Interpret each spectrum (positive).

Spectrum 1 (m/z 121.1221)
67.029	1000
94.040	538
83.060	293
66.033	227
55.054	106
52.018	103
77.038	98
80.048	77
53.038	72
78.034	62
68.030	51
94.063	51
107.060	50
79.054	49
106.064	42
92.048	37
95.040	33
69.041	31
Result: Best ion formula, uncertain: C6H17O2+. This ion alone may not settle the call. Some main peaks are unassigned, so the spectrum may be mixed. It comes off at 703 s.

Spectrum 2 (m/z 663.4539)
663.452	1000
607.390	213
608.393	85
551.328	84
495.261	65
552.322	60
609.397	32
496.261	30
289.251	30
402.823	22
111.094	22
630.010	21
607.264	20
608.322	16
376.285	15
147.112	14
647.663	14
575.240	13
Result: Best ion formula, uncertain: C42H64O4P+. This ion alone may not settle the call. It comes off at 703 s.

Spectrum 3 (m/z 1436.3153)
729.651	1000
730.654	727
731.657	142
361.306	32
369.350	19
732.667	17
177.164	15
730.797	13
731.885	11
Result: Composition C98H172NaO4+; not identified further. This ion alone may not settle the call. Some main peaks are unassigned, so the spectrum may be mixed. It comes off at 710 s.

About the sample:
Species: Mus musculus
Method: lipidomics CSH positive MS/MS
Material: gastric corpus isolated glands
Dataset: Metabolomics Workbench ST000354 - GNPS - Metabolite comparison of mouse gastric tissue and glands
Repository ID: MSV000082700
